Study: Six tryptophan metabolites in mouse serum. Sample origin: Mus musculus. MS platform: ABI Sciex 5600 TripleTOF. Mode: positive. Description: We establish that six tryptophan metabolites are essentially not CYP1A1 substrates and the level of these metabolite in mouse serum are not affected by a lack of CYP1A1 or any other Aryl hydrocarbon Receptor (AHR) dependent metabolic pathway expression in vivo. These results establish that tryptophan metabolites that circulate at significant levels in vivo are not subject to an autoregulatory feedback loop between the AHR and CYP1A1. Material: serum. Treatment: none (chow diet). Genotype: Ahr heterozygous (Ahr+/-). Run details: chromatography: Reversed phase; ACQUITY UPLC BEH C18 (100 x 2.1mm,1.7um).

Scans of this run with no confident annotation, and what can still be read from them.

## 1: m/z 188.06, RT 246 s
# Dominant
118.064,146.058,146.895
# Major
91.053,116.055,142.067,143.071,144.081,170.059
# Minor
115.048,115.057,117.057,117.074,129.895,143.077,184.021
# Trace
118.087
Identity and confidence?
Likely inorganic or metal-containing ion. A better scan would help confirm this.

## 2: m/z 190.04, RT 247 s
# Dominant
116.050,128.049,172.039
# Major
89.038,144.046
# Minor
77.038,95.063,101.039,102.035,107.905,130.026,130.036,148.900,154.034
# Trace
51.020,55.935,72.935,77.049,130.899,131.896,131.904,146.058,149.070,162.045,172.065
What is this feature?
Likely inorganic or metal-containing ion. A better scan would help confirm this.

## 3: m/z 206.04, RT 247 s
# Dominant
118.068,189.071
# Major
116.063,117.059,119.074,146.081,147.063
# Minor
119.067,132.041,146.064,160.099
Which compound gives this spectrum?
Likely siloxane background ion. A better scan would help confirm this.
